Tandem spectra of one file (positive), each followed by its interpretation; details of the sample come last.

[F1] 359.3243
[(57.070 | 0.06) (C4H9+), (59.909 | 0.05), (70.052 | 0.04), (87.078 | 0.04), (90.055 | 1.00) (C3H8NO2+), (132.102 | 0.73) (C6H14NO2+), (233.969 | 0.05), (254.210 | 0.07), (292.303 | 0.05), (301.811 | 0.05)]
Identity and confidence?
Ion C20H43N2O3+, likely [M+NH4]+ of C20H39NO3; structure open. Likely class: Carboxylic acids and derivatives. Confidence 0.75. RT = 23.4 min

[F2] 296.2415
[(57.034 | 0.04), (59.050 | 1.00) (C3H7O+), (88.062 | 0.04), (117.091 | 0.41) (C6H13O2+ loss of C8H21NO3), (175.132 | 0.07), (251.185 | 0.16) (C12H27O5+ loss of C2H7N)]
Annotation?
Ion C14H34NO5+, likely [M+NH4]+ of C14H30O5; structure open. Confidence 0.71. RT = 23.4 min.
Possible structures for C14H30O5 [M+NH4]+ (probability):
CCOCC(C)OCC(C)OCC(C)OCC(C)O 27%
2-[2-[2-(2-ethoxypropoxy)propoxy]propoxy]propan-1-ol, CCOC(C)COC(C)COC(C)COC(C)CO 8%
CCOCCCOCCCOCCCOCCCO (in silico) 3%
other 62%

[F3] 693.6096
[(66.956 | 0.21), (81.070 | 0.28) (C6H9+), (95.086 | 0.33) (C7H11+), (97.101 | 0.23) (C7H13+), (115.086 | 0.21) (C5H11N2O+), (129.102 | 1.00) (C6H13N2O+), (437.370 | 0.21), (538.444 | 0.36) (C32H60NO5+ loss of C10H21N), (552.508 | 0.43), (693.611 | 0.25) (C42H81N2O5+ precursor)]
Which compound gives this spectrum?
Ion C42H81N2O5+, likely [M+H]+ of C42H80N2O5; structure open. Likely class: Carboxylic acids and derivatives. Confidence 0.88. RT = 23.5 min.
Possible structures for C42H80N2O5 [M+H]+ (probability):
CCCCCCCCC=CCCCCCCCC(=O)OC(CCCCCCCCCCCCCCC)CC(=O)NC(CCCCN)C(=O)O (in silico) 7%
CCCCCCCCCCCCCCCC(CC(=O)NC(CCCN)C(=O)O)OC(=O)CCCCCCCCCC1CC1CCCCCC 3%
other 90%

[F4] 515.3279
[(57.071 | 0.03), (67.092 | 0.05), (145.060 | 0.10), (233.225 | 0.02), (251.237 | 0.02), (291.077 | 0.02), (308.257 | 0.05), (347.139 | 0.36) (C19H24O4P+ loss of C12H24), (403.202 | 1.00) (C23H32O4P+ loss of C8H16), (459.264 | 0.14) (C27H40O4P+ loss of C4H8)]
Annotation?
Ion C31H48O4P+, likely [M+H]+ of C31H47O4P; structure open. Confidence 0.83. RT = 23.6 min

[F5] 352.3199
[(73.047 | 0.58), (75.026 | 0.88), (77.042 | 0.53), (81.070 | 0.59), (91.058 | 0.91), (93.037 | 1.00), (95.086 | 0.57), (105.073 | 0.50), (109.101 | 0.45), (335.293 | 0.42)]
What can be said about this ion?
Ion C22H42NO2+, likely [M+NH4]+ of C22H38O2; structure open. Some main peaks are unassigned, so the spectrum may be mixed. RT = 23.6 min

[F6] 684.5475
[(74.097 | 1.00) (C4H12N+), (91.058 | 0.28), (106.050 | 0.45) (C3H8NO3+), (145.060 | 0.50) (C5H9N2O3+), (237.220 | 0.25) (C16H29O+), (239.094 | 0.30) (C15H13NO2+•), (266.247 | 0.51) (C17H32NO+), (294.241 | 0.83), (359.027 | 0.62), (381.274 | 0.41) (C21H37N2O4+)]
Which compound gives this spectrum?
Tentatively CCCCCCCCC=CCCCCCCCC(=O)OC(CCCCCCC)CCCCCCC(=O)NCC(=O)NC(CO)C(=O)O or a related isomer (C38H70N2O7, [M+NH4]+). Likely class: Carboxylic acids and derivatives. Confidence 0.52. RT = 23.6 min

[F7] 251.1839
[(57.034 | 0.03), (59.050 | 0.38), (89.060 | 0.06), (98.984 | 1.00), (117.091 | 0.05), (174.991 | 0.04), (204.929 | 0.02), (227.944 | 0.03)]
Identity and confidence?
The ion is C12H27O5+. Some main peaks are unassigned, so the spectrum may be mixed. RT = 23.6 min

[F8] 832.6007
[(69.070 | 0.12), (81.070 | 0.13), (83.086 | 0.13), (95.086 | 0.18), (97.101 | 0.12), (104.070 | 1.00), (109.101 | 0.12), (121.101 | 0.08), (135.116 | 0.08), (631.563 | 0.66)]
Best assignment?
Fragments with one fitting formula: 135.116 C10H15+, 121.101 C9H13+, 109.101 C8H13+, 104.070 C4H10NO2+, 97.101 C7H13+, 95.086 C7H11+, 83.086 C6H11+, 81.070 C6H9+, 69.070 C5H9+. No confident formula. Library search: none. RT = 23.7 min

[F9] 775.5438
[(58.066 | 0.41), (69.070 | 0.33) (C5H9+), (81.070 | 0.39) (C6H9+), (83.086 | 0.41) (C6H11+), (95.086 | 0.54) (C7H11+), (97.101 | 0.27) (C7H13+), (109.101 | 0.28) (C8H13+), (618.552 | 0.24), (619.553 | 0.28), (620.558 | 1.00)]
Annotation?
Best ion formula, uncertain: C42H80O10P+. Confidence 0.78. RT = 23.7 min

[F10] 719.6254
[(84.045 | 0.33) (C4H6NO+), (84.081 | 0.21) (C5H10N+), (129.065 | 0.38) (C5H9N2O2+), (129.102 | 0.79) (C6H13N2O+), (130.049 | 1.00) (C5H8NO3+), (147.076 | 0.32) (C5H11N2O3+), (184.073 | 0.18) (C9H12O4+•), (291.267 | 0.23) (C20H35O+), (437.374 | 0.33) (C26H49N2O3+), (719.625 | 0.21) (C44H83N2O5+ precursor)]
What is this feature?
Ion C44H83N2O5+, likely [M+H]+ of C44H82N2O5; structure open. Likely class: Carboxylic acids and derivatives. Confidence 0.78. RT = 23.7 min.
Possible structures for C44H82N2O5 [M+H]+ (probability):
CCCCCCCCC=CCCCCCCCC(=O)OC(CCCCCCCC=CCCCCCCCC)CC(=O)NC(CCCCN)C(=O)O (in silico) 8%
CCCCCCCCC=CCCCCCCCC(=O)OC(C=CCCCCCCCCC)CCCCCCCCC(=O)NC(CCCN)C(=O)O 5%
other 87%

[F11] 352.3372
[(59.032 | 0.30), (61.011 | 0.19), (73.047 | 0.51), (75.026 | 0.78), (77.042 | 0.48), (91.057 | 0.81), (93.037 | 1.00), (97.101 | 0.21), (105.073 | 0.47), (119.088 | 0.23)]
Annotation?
Fragments with one fitting formula: 97.101 C7H13+. No confident formula. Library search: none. RT = 23.7 min

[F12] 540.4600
[(73.029 | 0.41) (C3H5O2+), (76.040 | 1.00) (C2H6NO2+), (81.070 | 0.07) (C6H9+), (83.086 | 0.12) (C6H11+), (89.060 | 0.60), (133.085 | 0.49), (177.111 | 0.07), (205.193 | 0.10), (223.204 | 0.15) (C15H27O+), (298.237 | 0.26) (C17H32NO3+)]
What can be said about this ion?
Ion C32H62NO5+, likely [M+H]+ of C32H61NO5; structure open. This scan alone may not settle the call. Confidence 0.77. RT = 23.7 min.
Possible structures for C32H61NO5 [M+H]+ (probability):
CC(C)CCCCCCCCCCCC(=O)OC(CCCCCCCCCC(C)C)CC(=O)NCC(=O)O 26%
2-(8-pentadecanoyloxypentadecanoylamino)acetic acid, CCCCCCCCCCCCCCC(=O)OC(CCCCCCC)CCCCCCC(=O)NCC(=O)O 5%
CC(C)CCCCCCCCCCC(=O)OC(CCCCCCCCCCC(C)C)CC(=O)NCC(=O)O 3%
other 66%

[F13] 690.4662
[(58.066 | 0.26) (C3H8N+), (67.055 | 0.12) (C5H7+), (81.070 | 0.28) (C6H9+), (83.086 | 0.10) (C6H11+), (85.065 | 0.13) (C5H9O+), (95.086 | 0.29) (C7H11+), (147.116 | 0.15) (C11H15+), (165.127 | 0.11) (C11H17O+), (184.072 | 0.10) (C5H15NO4P+), (535.433 | 1.00) (C33H59O5+ loss of C3H10NO4P)]
What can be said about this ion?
Ion C36H69NO9P+, likely [M+H]+ of C36H68NO9P; structure open. Likely class: Glycerophospholipids. Confidence 0.75. RT = 23.7 min

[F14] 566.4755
[(76.040 | 1.00) (C2H6NO2+), (81.070 | 0.10) (C6H9+), (83.086 | 0.10) (C6H11+), (95.085 | 0.13) (C7H11+), (97.101 | 0.09) (C7H13+), (109.101 | 0.10) (C8H13+), (123.117 | 0.10) (C9H15+), (135.116 | 0.10) (C10H15+), (149.132 | 0.09) (C11H17+), (326.268 | 0.15) (C19H36NO3+)]
Which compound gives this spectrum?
Tentatively CCCCCC=CCCCCCCCC(=O)OC(CCCCCCCC)CCCCCCCC(=O)NCC(=O)O or a related isomer (C34H63NO5, [M+H]+). Likely class: Carboxylic acids and derivatives. Confidence 0.52. RT = 23.7 min.
Possible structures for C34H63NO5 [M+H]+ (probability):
CC(C)CCCCCCCC=CCCC(=O)OC(CCCCCCCCCCCC(C)C)CC(=O)NCC(=O)O 21%
CCCCCC=CCCCCCCCC(=O)OC(CCCCCCCC)CCCCCCCC(=O)NCC(=O)O 7%
2-[8-[(Z)-hexadec-9-enoyl]oxyhexadecanoylamino]acetic acid, CCCCCCC=CCCCCCCCC(=O)OC(CCCCCCCC)CCCCCCC(=O)NCC(=O)O 3%
other 69%

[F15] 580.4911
[(76.040 | 1.00) (C2H6NO2+), (81.070 | 0.21) (C6H9+), (95.086 | 0.19) (C7H11+), (109.101 | 0.28) (C8H13+), (121.101 | 0.19) (C9H13+), (184.073 | 0.29) (C9H12O4+•), (219.210 | 0.15) (C16H27+), (237.220 | 0.20) (C16H29O+), (312.252 | 0.26) (C18H34NO3+), (439.339 | 0.44)]
What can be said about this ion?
Tentatively 2-[9-[(Z)-hexadec-9-enoyl]oxyheptadecanoylamino]acetic acid, CCCCCCC=CCCCCCCCC(=O)OC(CCCCCCCC)CCCCCCCC(=O)NCC(=O)O or a related isomer (C35H65NO5, [M+H]+). Likely class: Carboxylic acids and derivatives. Confidence 0.52. RT = 23.7 min.
Possible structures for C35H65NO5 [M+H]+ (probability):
2-[9-[(Z)-hexadec-9-enoyl]oxyheptadecanoylamino]acetic acid, CCCCCCC=CCCCCCCCC(=O)OC(CCCCCCCC)CCCCCCCC(=O)NCC(=O)O 12%
2-[8-[(Z)-heptadec-9-enoyl]oxyhexadecanoylamino]acetic acid, CCCCCCCC=CCCCCCCCC(=O)OC(CCCCCCCC)CCCCCCC(=O)NCC(=O)O 7%
other 81%

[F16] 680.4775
[(67.917 | 0.09), (67.921 | 0.06), (74.097 | 0.35), (184.073 | 0.08) (C5H15NO4P+), (439.199 | 0.08), (495.264 | 1.00) (C30H40O4P+ loss of C12H27N), (512.247 | 0.25), (551.326 | 0.65) (C34H48O4P+ loss of C8H19N), (607.389 | 0.12) (C38H56O4P+ loss of C4H11N)]
What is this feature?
Best ion formula, uncertain: C42H67NO4P+. Another ion of the same compound would help confirm this. Confidence 0.78. RT = 23.7 min

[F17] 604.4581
[(69.070 | 0.04) (C5H9+), (81.070 | 0.05) (C6H9+), (83.086 | 0.07) (C6H11+), (95.086 | 0.04) (C7H11+), (97.101 | 0.04) (C7H13+), (124.006 | 0.07) (C2H6NO3S+), (150.021 | 0.08) (C4H8NO3S+), (250.252 | 0.63) (C17H32N+), (332.224 | 1.00) (C17H34NO3S+), (350.234 | 0.12)]
What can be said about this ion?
Ion C33H66NO6S+, likely [M+H]+ of C33H65NO6S; structure open. Likely class: Fatty Acyls. Confidence 0.88. RT = 23.7 min.
Possible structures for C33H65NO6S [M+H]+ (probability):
CC(C)CCCCCCCCCC=CC(O)C(CS(=O)(=O)O)NC(=O)C(O)CCCCCCCCCCCC(C)C (in silico) 19%
CCCCCCCCCCCCC=CC(O)C(CS(=O)(=O)O)NC(=O)C(O)CCCCCCCCCCCCCC 7%
other 74%

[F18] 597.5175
[(70.065 | 0.28) (C4H8N+), (115.086 | 1.00) (C5H11N2O+), (116.070 | 0.07) (C5H10NO2+), (133.097 | 0.05) (C5H13N2O2+), (319.274 | 0.07) (C20H35N2O+), (333.288 | 0.06), (337.283 | 0.16) (C20H37N2O2+), (338.266 | 0.08), (351.298 | 0.09), (355.295 | 0.09) (C20H39N2O3+)]
Identity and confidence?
Ion C35H69N2O5+, likely [M+H]+ of C35H68N2O5; structure open. Likely class: Carboxylic acids and derivatives. Confidence 1.00. RT = 23.7 min.
Possible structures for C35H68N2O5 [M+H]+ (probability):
CCCCCCCCCCCCC(CC(=O)NC(CCCN)C(=O)O)OC(=O)CCCCCCCCCCCC(C)C (in silico) 10%
CC(C)CCCCCCCCCCCC(=O)OC(CCCCCCCCCC(C)C)CC(=O)NC(CCCN)C(=O)O (in silico) 5%
CCCCCCCCCCCCCCC(=O)OC(CCCCCCC)CCCCCCC(=O)NC(CCCN)C(=O)O 3%
5-amino-2-(9-undecanoyloxynonadecanoylamino)pentanoic acid, CCCCCCCCCCC(=O)OC(CCCCCCCCCC)CCCCCCCC(=O)NC(CCCN)C(=O)O 3%
other 79%

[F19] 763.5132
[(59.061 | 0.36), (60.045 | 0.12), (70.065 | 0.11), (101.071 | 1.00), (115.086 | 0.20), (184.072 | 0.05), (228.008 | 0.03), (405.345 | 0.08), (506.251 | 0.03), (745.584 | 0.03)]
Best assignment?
Fragments with one fitting formula: 115.086 C5H11N2O+, 101.071 C4H9N2O+, 70.065 C4H8N+, 60.045 C2H6NO+, 59.061 C2H7N2+. No confident formula. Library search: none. RT = 23.7 min

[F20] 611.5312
[(84.045 | 0.31) (C4H6NO+), (84.081 | 0.18) (C5H10N+), (101.071 | 0.19) (C4H9N2O+), (115.086 | 0.35) (C5H11N2O+), (129.065 | 0.44) (C5H9N2O2+), (129.102 | 0.21) (C6H13N2O+), (130.049 | 1.00) (C5H8NO3+), (147.076 | 0.34) (C5H11N2O3+), (240.231 | 0.14) (C15H30NO+), (254.247 | 0.15) (C16H32NO+)]
Annotation?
[M+H]+ of C36H70N2O5; probably (3-(tetradecanoyloxy)hexadecanoyl)lysine, CCCCCCCCCCCCCC(=O)OC(CCCCCCCCCCCCC)CC(=O)NC(CCCCN)C(=O)O or a near isomer. Likely class: Carboxylic acids and derivatives. Confidence 0.78. RT = 23.8 min

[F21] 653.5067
[(60.045 | 0.19) (C2H6NO+), (97.101 | 0.20) (C7H13+), (106.050 | 0.51) (C3H8NO3+), (115.086 | 0.82) (C5H11N2O+), (145.060 | 1.00) (C5H9N2O3+), (233.225 | 0.23) (C17H29+), (237.220 | 0.30) (C16H29O+), (280.262 | 0.46) (C18H34NO+), (308.258 | 0.26) (C19H34NO2+), (395.288 | 0.23) (C22H39N2O4+)]
Annotation?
Tentatively CCCCCC=CCCCCCCCC(=O)OC(CCCCCCCC)CCCCCCCC(=O)NCC(=O)NC(CO)C(=O)O or a related isomer (C37H68N2O7, [M+H]+). Likely class: Carboxylic acids and derivatives. Confidence 0.52. RT = 23.8 min.
Possible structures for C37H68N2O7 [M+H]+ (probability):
CC(C)CCCCCCCC=CCCC(=O)OC(CCCCCCCCCCCC(C)C)CC(=O)NCC(=O)NC(CO)C(=O)O 30%
CCCCCC=CCCCCCCCC(=O)OC(CCCCCCCC)CCCCCCCC(=O)NCC(=O)NC(CO)C(=O)O 8%
other 62%

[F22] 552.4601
[(57.070 | 0.34) (C4H9+), (69.070 | 0.22) (C5H9+), (76.040 | 0.93) (C2H6NO2+), (81.070 | 0.24) (C6H9+), (83.086 | 0.24) (C6H11+), (95.086 | 0.28) (C7H11+), (384.141 | 0.35), (439.204 | 0.36), (440.205 | 0.97), (496.267 | 1.00)]
Annotation?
The ion is C33H62NO5+. Likely class: Carboxylic acids and derivatives. Confidence 0.97. RT = 23.8 min

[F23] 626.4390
[(115.086 | 0.11), (130.049 | 0.05) (C5H8NO3+), (145.060 | 0.02), (250.252 | 0.11) (C17H32N+), (294.241 | 0.07) (C16H33NNaO2+), (316.261 | 0.03), (354.206 | 0.23) (C17H33NNaO3S+), (526.457 | 0.06), (528.473 | 1.00) (C33H63NNaO2+ loss of H2O4S), (544.467 | 0.07) (C33H63NNaO3+ loss of H2O3S)]
What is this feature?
Ion C33H65NNaO6S+, likely [M+Na]+ of C33H65NO6S; structure open. Likely class: Fatty Acyls. Confidence 0.88. RT = 23.8 min.
Possible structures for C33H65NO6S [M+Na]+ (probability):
CC(C)CCCCCCCCCC=CC(O)C(CS(=O)(=O)O)NC(=O)C(O)CCCCCCCCCCCC(C)C (in silico) 18%
CCCCCCCCCCCCC=CC(O)C(CS(=O)(=O)O)NC(=O)C(O)CCCCCCCCCCCCCC 4%
other 78%

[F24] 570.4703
[(76.040 | 1.00) (C2H6NO2+), (81.070 | 0.10) (C6H9+), (83.086 | 0.09) (C6H11+), (97.101 | 0.12) (C7H13+), (123.117 | 0.08) (C9H15+), (135.116 | 0.11) (C10H15+), (219.210 | 0.11) (C16H27+), (298.237 | 0.09) (C17H32NO3+), (312.252 | 0.28) (C18H34NO3+), (334.240 | 0.25)]
What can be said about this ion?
Ion C33H64NO6+, likely [M+H]+ of C33H63NO6; structure open. Likely class: Carboxylic acids and derivatives. Confidence 0.79. RT = 23.8 min

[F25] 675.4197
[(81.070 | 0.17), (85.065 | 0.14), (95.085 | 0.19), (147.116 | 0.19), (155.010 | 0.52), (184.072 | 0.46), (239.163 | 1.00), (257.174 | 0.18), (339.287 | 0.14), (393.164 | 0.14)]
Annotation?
Fragments with one fitting formula: 147.116 C11H15+, 95.085 C7H11+, 85.065 C5H9O+, 81.070 C6H9+. No confident formula. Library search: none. RT = 23.9 min

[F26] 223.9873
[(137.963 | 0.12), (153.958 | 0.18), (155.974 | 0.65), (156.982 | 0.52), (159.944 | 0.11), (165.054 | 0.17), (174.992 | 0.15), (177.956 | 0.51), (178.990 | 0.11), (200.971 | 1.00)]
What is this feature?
Reads as inorganic or metal-containing ion. Confidence 0.80. RT = 23.9 min

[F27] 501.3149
[(57.070 | 0.07) (C4H9+), (67.032 | 0.19), (97.101 | 0.08) (C7H13+), (106.050 | 0.09) (C3H8NO3+), (145.060 | 1.00) (C5H9N2O3+), (219.210 | 0.22) (C16H27+), (237.221 | 0.42) (C16H29O+), (266.247 | 0.45) (C17H32NO+), (294.241 | 0.39), (381.273 | 0.35) (C21H37N2O4+ loss of C4H8O4)]
Best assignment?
Ion C25H45N2O8+, likely [M+H]+ of C25H44N2O8; structure open. Confidence 0.76. RT = 23.9 min

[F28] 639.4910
[(60.045 | 0.16) (C2H6NO+), (97.101 | 0.14) (C7H13+), (106.050 | 0.49) (C3H8NO3+), (145.060 | 1.00) (C5H9N2O3+), (219.210 | 0.16) (C16H27+), (237.220 | 0.34) (C16H29O+), (266.247 | 0.63) (C17H32NO+), (294.241 | 0.39) (C18H32NO2+), (381.273 | 0.32) (C21H37N2O4+), (399.284 | 0.16) (C21H39N2O5+)]
What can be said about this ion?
Ion C36H67N2O7+, likely [M+H]+ of C36H66N2O7; structure open. Likely class: Carboxylic acids and derivatives. Confidence 0.98. RT = 23.9 min.
Possible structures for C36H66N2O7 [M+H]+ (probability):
CC(C)CCCCCCCC=CCCC(=O)OC(CCCCCCCCCCC(C)C)CC(=O)NCC(=O)NC(CO)C(=O)O 30%
CCCCCC=CCCCCCCCC(=O)OC(CCCCCCCC)CCCCCCC(=O)NCC(=O)NC(CO)C(=O)O 11%
other 59%

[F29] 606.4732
[(81.072 | 0.03), (95.087 | 0.04), (109.103 | 0.04), (124.008 | 0.20), (250.252 | 0.03), (252.267 | 0.03), (334.240 | 1.00) (C17H36NO3S+), (352.250 | 0.43) (C17H38NO4S+), (570.453 | 0.12) (C33H64NO4S+ loss of 2 H2O), (588.464 | 0.05) (C33H66NO5S+ loss of H2O)]
What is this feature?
Ion C33H68NO6S+, likely [M+H]+ of C33H67NO6S; structure open. Likely class: Fatty Acyls. Confidence 0.86. RT = 23.9 min.
Possible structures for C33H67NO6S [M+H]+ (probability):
CC(C)CCCCCCCCCCCC(O)C(=O)NC(CS(=O)(=O)O)C(O)CCCCCCCCCCCC(C)C (in silico) 7%
CCCCCCCCCCCCCCC(O)C(=O)NC(CS(=O)(=O)O)C(O)CCCCCCCCCCCCCC 4%
other 89%

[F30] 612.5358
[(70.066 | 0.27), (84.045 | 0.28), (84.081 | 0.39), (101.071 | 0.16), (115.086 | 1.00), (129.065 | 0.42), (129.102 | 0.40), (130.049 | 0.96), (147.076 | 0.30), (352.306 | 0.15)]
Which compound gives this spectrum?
[M+H]+ of C36H70N2O5; probably (3-(tetradecanoyloxy)hexadecanoyl)lysine, CCCCCCCCCCCCCC(=O)OC(CCCCCCCCCCCCC)CC(=O)NC(CCCCN)C(=O)O or a near isomer. Likely class: Carboxylic acids and derivatives. What was isolated is the M+1 isotope of that ion. Confidence 0.73. RT = 24.0 min

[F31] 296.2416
[(59.050 | 1.00) (C3H7O+), (74.097 | 0.05), (105.909 | 0.05), (117.091 | 0.48) (C6H13O2+ loss of C8H21NO3), (151.958 | 0.04), (251.184 | 0.09) (C12H27O5+ loss of C2H7N)]
Best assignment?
Ion C14H34NO5+, likely [M+NH4]+ of C14H30O5; structure open. Confidence 0.70. RT = 24.0 min.
Possible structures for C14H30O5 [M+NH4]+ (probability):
CCOCC(C)OCC(C)OCC(C)OCC(C)O 27%
2-[2-[2-(2-ethoxypropoxy)propoxy]propoxy]propan-1-ol, CCOC(C)COC(C)COC(C)COC(C)CO 8%
CCOCCCOCCCOCCCOCCCO (in silico) 3%
other 62%

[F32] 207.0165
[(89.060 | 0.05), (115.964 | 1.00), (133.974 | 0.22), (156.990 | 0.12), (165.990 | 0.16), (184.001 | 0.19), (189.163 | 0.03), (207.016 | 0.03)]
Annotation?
Reads as inorganic or metal-containing ion. Confidence 0.80. RT = 24.0 min

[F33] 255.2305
[(57.070 | 0.27) (C4H9+ loss of C12H22O2), (69.070 | 0.31) (C5H9+ loss of C11H22O2), (71.086 | 0.21) (C5H11+ loss of C11H20O2), (81.070 | 0.15) (C6H9+ loss of C10H22O2), (83.086 | 0.32) (C6H11+ loss of C10H20O2), (97.101 | 0.28) (C7H13+ loss of C9H18O2), (98.984 | 1.00), (135.116 | 0.17) (C10H15+ loss of C6H16O2), (149.132 | 0.21), (219.210 | 0.20) (C16H27+ loss of 2 H2O)]
Identity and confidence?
The ion is C16H31O2+. Likely class: Fatty Acyls. Confidence 1.00. RT = 24.0 min

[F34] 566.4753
[(76.040 | 1.00) (C2H6NO2+), (81.070 | 0.10) (C6H9+), (83.086 | 0.10) (C6H11+), (95.086 | 0.11) (C7H11+), (97.101 | 0.08) (C7H13+), (109.101 | 0.10) (C8H13+), (121.101 | 0.12) (C9H13+), (135.116 | 0.11) (C10H15+), (149.132 | 0.08) (C11H17+), (326.267 | 0.14) (C19H36NO3+)]
Best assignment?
Tentatively CCCCCC=CCCCCCCCC(=O)OC(CCCCCCCC)CCCCCCCC(=O)NCC(=O)O or a related isomer (C34H63NO5, [M+H]+). Likely class: Carboxylic acids and derivatives. Confidence 0.52. RT = 24.1 min.
Possible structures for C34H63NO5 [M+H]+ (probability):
CC(C)CCCCCCCC=CCCC(=O)OC(CCCCCCCCCCCC(C)C)CC(=O)NCC(=O)O 21%
CCCCCC=CCCCCCCCC(=O)OC(CCCCCCCC)CCCCCCCC(=O)NCC(=O)O 7%
2-[8-[(Z)-hexadec-9-enoyl]oxyhexadecanoylamino]acetic acid, CCCCCCC=CCCCCCCCC(=O)OC(CCCCCCCC)CCCCCCC(=O)NCC(=O)O 3%
other 69%

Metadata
Sample origin: Aquimarina amphilecti
Instrument: Q Exactive Plus
Preparation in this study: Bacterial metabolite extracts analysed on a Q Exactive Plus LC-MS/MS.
Material: bacterial metabolite extract
Setting: Wadden Sea isolate
Project: microbeMASST submission MPI Bremen
